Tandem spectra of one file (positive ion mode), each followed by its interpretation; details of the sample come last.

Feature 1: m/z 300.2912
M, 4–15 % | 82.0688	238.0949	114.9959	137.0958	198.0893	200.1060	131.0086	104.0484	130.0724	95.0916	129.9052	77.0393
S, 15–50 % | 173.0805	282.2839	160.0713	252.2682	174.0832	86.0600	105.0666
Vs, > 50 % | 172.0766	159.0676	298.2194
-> Best ion formula, uncertain: C18H38NO2+. A better scan would help confirm this. Much of the strong signal is not assigned to this ion. Retention time: 6.6 min.

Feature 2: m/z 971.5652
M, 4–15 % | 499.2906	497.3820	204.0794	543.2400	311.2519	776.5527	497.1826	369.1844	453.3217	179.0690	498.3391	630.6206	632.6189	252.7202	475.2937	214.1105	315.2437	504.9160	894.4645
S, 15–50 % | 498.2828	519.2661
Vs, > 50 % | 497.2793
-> Best ion formula, uncertain: C56H86NaO8P2+. This ion alone may not settle the call. Estimated probability 0.67. Retention time: 8.2 min.

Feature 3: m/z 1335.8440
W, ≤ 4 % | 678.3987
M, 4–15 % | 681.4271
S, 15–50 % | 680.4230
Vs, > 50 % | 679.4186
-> Best ion formula, uncertain: C78H120NaO16+. This ion alone may not settle the call. Much of the strong signal is not assigned to this ion. Retention time: 8.6 min.

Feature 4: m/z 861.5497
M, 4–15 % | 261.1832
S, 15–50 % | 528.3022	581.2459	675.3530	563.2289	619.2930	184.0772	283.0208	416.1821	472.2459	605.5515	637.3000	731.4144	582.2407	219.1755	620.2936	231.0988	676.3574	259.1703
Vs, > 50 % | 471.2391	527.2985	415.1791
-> No confident formula. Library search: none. Retention time: 9.5 min.

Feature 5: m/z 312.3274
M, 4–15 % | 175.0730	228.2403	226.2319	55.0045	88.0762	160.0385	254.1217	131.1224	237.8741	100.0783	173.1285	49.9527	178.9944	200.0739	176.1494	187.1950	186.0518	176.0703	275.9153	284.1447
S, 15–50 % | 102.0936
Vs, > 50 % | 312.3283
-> Best ion formula, uncertain: C20H42NO+. A better scan would help confirm this. Retention time: 9.9 min.

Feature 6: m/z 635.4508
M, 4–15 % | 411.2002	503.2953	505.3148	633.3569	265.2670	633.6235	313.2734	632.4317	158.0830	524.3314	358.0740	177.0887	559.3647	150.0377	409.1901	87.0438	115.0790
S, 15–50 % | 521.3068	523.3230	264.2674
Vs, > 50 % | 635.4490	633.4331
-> Small ions: 87.0438 C4H7O2+. No confident formula. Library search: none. Retention time: 10.4 min.

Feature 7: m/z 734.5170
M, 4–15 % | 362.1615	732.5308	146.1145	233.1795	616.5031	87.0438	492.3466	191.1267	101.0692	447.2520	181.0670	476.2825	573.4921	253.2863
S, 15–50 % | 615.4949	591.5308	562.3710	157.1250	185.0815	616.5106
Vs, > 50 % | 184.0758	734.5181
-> Tentatively the lipid PC O-34:7 (C42H72NO7P, [M+H]+). A better scan would help confirm this. Estimated probability 0.64. Retention time: 10.7 min.
Peak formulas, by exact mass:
  87.0438 C4H7O2+
  184.0758 C12H10NO+
  191.1267 C9H19O4+
  447.2520 C22H40O7P+
  492.3466 C25H51NO6P+
  734.5181 precursor

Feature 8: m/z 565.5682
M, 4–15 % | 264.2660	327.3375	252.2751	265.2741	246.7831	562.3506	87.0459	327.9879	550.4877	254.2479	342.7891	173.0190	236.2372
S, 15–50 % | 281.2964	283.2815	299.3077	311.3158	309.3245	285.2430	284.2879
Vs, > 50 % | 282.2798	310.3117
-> Best ion formula, uncertain: C36H73N2O2+. Estimated probability 0.57. Retention time: 10.9 min.
Peak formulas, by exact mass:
  236.2372 C16H30N+
  254.2479 C16H32NO+
  281.2964 C18H37N2+
  282.2798 C18H36NO+
  299.3077 C18H39N2O+
  309.3245 C20H41N2+
  310.3117 C20H40NO+
  327.3375 C20H43N2O+
Chance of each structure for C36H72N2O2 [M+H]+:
  N-[2-(hexadecanoylamino)ethyl]octadecanamide, CCCCCCCCCCCCCCCCCC(=O)NCCNC(=O)CCCCCCCCCCCCCCC 32%
  N-[4-(hexadecanoylamino)butyl]hexadecanamide, CCCCCCCCCCCCCCCC(=O)NCCCCNC(=O)CCCCCCCCCCCCCCC 6%
  something else 62%

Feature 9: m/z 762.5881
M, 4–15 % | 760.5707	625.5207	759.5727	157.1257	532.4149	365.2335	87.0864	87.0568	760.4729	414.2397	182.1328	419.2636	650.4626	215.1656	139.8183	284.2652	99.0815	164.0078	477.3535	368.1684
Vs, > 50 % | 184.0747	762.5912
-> Small ions: 99.0815 C6H11O+. No confident formula. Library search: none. Retention time: 11.0 min.

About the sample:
Species named by the depositors: Homo sapiens
Mass spectrometer: maXis
Preparation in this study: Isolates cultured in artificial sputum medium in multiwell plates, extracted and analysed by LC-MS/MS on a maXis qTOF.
Material: culture
Medium: artificial sputum medium
Dataset: CF Strains ASM Media
Keywords: Cystic Fibrosis, isolates, pathogen
